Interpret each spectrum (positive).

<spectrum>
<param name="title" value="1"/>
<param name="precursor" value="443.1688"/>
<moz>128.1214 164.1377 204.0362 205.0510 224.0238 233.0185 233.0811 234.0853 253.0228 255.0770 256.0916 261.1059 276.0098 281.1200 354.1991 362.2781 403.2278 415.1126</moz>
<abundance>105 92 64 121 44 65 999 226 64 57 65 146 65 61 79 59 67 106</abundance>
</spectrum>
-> Ion formula C22H28NaO8+; adduct and structure open. A better scan would help confirm this. Confidence 0.95. It comes off at 69 s.
Fragment ions: 205.0510: C11H9O4+; 281.1200: C18H17O3+

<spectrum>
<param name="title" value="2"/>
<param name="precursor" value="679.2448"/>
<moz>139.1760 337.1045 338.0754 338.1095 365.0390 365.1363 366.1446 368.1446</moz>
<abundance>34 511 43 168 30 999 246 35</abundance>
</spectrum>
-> Formula candidates: C29H43O18+ 0.34. It comes off at 57 s.

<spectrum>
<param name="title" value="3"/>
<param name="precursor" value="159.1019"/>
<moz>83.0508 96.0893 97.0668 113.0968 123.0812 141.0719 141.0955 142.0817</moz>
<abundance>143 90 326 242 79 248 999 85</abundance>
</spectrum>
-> Ion formula C8H15O3+; adduct and structure open. A better scan would help confirm this. Some main peaks are unassigned, so the spectrum may be mixed. It comes off at 97 s.

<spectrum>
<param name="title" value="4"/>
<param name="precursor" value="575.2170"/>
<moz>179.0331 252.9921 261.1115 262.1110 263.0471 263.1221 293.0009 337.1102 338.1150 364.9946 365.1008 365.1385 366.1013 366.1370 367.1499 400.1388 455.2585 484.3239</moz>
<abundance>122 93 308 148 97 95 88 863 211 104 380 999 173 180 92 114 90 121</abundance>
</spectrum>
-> Likely formula C31H36O9 ([M+Na]+, ion C31H36NaO9+). A better scan would help confirm this. Confidence 0.72. It comes off at 96 s.
Fragment ions: 337.1102: C20H17O5+; 367.1499: C20H24NaO5+

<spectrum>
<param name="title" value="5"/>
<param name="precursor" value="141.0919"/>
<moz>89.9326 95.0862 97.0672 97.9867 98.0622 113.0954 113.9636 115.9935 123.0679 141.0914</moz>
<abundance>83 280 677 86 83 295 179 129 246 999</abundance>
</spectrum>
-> Ion formula C8H13O2+; adduct and structure open. A better scan would help confirm this. It comes off at 97 s.

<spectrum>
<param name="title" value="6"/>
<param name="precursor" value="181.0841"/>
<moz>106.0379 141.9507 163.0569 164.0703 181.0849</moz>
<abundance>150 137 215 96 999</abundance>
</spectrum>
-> Ion formula probably C10H13O3+. A better scan would help confirm this. It comes off at 71 s.

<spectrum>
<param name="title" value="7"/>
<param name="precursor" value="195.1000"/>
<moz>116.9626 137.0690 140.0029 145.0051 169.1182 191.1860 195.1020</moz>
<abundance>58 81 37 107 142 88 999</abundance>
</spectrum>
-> Ion formula probably C11H15O3+. A better scan would help confirm this. It comes off at 52 s.

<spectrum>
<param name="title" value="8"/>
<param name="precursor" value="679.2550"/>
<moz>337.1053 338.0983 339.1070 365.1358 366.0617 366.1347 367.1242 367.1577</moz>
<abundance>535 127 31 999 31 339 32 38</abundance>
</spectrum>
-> Formula candidates: C26H48O18P+ 0.16. It comes off at 58 s.

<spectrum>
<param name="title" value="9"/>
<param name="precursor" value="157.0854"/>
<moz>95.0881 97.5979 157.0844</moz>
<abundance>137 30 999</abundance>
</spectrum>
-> Ion formula probably C8H13O3+. A better scan would help confirm this. It comes off at 71 s.

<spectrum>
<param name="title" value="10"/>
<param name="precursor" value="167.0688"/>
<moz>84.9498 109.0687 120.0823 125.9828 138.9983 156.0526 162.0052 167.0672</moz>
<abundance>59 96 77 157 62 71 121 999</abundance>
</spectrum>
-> Ion formula probably C5H7N6O+. A better scan would help confirm this. It comes off at 47 s.

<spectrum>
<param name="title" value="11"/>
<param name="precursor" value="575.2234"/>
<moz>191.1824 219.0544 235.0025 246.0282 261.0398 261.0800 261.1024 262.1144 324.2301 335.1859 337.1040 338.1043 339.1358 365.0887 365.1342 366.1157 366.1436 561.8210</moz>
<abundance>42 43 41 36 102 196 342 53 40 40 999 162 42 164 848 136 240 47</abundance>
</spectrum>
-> Likely formula C31H36O9 ([M+Na]+, ion C31H36NaO9+). A better scan would help confirm this. Confidence 0.73. It comes off at 62 s.
Fragment ions: 365.0887: C17H17O9+; 365.1342: C20H22NaO5+

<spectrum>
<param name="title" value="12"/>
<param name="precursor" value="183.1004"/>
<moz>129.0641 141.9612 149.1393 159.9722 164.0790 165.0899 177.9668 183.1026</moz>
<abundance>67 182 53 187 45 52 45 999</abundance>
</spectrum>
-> Ion formula probably C10H15O3+. A better scan would help confirm this. It comes off at 73 s.

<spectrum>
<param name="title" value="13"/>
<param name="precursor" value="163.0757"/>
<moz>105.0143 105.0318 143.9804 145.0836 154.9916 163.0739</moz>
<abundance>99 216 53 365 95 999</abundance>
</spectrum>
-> Ion formula probably C10H11O2+. It comes off at 57 s.

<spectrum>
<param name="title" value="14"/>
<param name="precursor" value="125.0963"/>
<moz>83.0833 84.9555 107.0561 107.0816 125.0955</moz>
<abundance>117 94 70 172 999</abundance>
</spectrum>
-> Ion formula probably C8H13O+. It comes off at 82 s.

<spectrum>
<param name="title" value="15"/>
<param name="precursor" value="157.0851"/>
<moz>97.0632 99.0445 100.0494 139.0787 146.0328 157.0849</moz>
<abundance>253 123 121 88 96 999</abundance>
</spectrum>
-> Likely formula C8H12O3 ([M+H]+, ion C8H13O3+). Confidence 0.79. It comes off at 69 s.
Ranked candidates for C8H12O3 [M+H]+: 5,7-dioxooctanal, CC(=O)CC(=O)CCCC=O 0.16; 4-acetyl-3,5-dimethyloxolan-2-one, CC(=O)C1C(C)OC(=O)C1C 0.09; methyl 3-methylidene-5-oxohexanoate, C=C(CC(C)=O)CC(=O)OC 0.09; 5-(3-oxobutyl)oxolan-2-one, CC(=O)CCC1CCC(=O)O1 0.06; other 0.60
Fragment ions: 97.0632: C6H9O+ (loss of C2H4O2); 99.0445: C5H7O2+ (loss of C3H6O); 157.0849: precursor

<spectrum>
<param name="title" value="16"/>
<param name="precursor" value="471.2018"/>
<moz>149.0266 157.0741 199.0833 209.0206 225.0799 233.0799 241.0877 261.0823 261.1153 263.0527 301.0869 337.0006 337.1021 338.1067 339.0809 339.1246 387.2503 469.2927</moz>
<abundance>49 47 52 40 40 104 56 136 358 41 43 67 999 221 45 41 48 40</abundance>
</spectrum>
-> Likely formula C24H32O8 ([M+Na]+, ion C24H32NaO8+). A better scan would help confirm this. Confidence 0.71. It comes off at 61 s.
Fragment ions: 199.0833: C6H15O7+; 241.0877: C15H13O3+; 301.0869: C11H18NaO8+; 337.1021: C18H18NaO5+; 339.0809: C17H16NaO6+

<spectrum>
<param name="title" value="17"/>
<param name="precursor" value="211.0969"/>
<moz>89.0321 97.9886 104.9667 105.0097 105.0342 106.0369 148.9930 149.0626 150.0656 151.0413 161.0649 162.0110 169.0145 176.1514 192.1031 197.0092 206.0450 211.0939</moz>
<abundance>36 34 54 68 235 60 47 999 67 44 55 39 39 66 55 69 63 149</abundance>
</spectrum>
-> Ion formula C11H15O4+; adduct and structure open. A better scan would help confirm this. Some main peaks are unassigned, so the spectrum may be mixed. It comes off at 69 s.

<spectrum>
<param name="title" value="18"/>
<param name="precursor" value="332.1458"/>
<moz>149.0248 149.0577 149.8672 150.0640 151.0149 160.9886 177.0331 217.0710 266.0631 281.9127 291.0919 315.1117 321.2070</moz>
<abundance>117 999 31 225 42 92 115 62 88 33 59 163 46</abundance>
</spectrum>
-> Ion formula probably C18H22NO5+. A better scan would help confirm this. Some main peaks are unassigned, so the spectrum may be mixed. It comes off at 90 s.

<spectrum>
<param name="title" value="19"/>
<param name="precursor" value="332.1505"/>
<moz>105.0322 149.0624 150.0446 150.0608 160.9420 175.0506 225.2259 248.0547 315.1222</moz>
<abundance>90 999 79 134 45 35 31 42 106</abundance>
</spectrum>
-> Ion formula C18H22NO5+; adduct and structure open. A better scan would help confirm this. Some main peaks are unassigned, so the spectrum may be mixed. It comes off at 91 s.

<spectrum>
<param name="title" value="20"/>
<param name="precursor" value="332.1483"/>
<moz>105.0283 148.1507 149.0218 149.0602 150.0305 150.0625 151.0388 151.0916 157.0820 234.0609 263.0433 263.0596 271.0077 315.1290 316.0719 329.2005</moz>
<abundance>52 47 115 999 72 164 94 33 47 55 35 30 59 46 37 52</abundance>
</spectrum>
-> Ion formula probably C18H22NO5+. Confidence 0.77. It comes off at 53 s.
Ranked candidates for C18H18O5 [M+NH4]+: Diethylene glycol dibenzoate, O=C(OCCOCCOC(=O)c1ccccc1)c1ccccc1 0.18; other 0.82
Fragment ions: 149.0218: C8H5O3+; 149.0602: C9H9O2+; 151.0388: C8H7O3+

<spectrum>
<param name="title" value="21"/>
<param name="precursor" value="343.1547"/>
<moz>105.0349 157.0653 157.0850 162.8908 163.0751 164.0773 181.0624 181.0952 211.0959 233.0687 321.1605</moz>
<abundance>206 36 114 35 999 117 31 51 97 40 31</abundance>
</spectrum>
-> Likely Di(propylene glycol) dibenzoate, CC(COCC(C)OC(=O)c1ccccc1)OC(=O)c1ccccc1 (C20H22O5, [M+H]+). A better scan would help confirm this. Confidence 0.79. It comes off at 52 s.
Ranked candidates for C20H22O5 [M+H]+: Di(propylene glycol) dibenzoate, CC(COCC(C)OC(=O)c1ccccc1)OC(=O)c1ccccc1 0.79; 2-(2-benzoyloxypropoxy)propyl benzoate, CC(COC(=O)c1ccccc1)OCC(C)OC(=O)c1ccccc1 0.04; other 0.17
Fragment ions: 105.0349: C7H5O+ benzoyl; 157.0850: C8H13O3+; 163.0751: C10H11O2+; 211.0959: C11H15O4+

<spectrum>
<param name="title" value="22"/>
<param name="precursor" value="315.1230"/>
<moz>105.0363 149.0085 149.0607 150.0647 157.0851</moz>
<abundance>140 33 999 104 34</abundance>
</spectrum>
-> Tentatively Diethylene glycol dibenzoate, O=C(OCCOCCOC(=O)c1ccccc1)c1ccccc1 (C18H18O5, [M+H]+). A better scan would help confirm this. Confidence 0.63. It comes off at 82 s.
Ranked candidates for C18H18O5 [M+H]+: Diethylene glycol dibenzoate, O=C(OCCOCCOC(=O)c1ccccc1)c1ccccc1 0.63; other 0.37
Fragment ions: 149.0607: C9H9O2+

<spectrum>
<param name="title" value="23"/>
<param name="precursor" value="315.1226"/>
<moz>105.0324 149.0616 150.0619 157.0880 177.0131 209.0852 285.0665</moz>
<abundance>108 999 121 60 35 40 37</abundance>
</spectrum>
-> Ion formula C18H19O5+; adduct and structure open. A better scan would help confirm this. Some main peaks are unassigned, so the spectrum may be mixed. It comes off at 50 s.

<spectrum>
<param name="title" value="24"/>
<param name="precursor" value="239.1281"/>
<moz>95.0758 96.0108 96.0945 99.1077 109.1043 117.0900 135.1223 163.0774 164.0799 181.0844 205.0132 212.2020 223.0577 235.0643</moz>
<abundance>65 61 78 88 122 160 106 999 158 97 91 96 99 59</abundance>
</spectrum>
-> Ion formula C13H19O4+; adduct and structure open. A better scan would help confirm this. Some main peaks are unassigned, so the spectrum may be mixed. It comes off at 57 s.

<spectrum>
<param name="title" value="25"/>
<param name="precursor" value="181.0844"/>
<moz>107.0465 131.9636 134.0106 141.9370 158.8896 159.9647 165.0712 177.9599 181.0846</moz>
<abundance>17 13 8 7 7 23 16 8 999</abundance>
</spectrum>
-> Ion formula probably C10H13O3+. A better scan would help confirm this. It comes off at 98 s.

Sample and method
Organism: Homo sapiens
Instrument: maXis
Sample: clinical group: deceased; treatment: decomposition of donor body outdoors; extract: 80% methanol; method: reverse phase C18, positive ESI, maXis II; material: skin swab
Dataset: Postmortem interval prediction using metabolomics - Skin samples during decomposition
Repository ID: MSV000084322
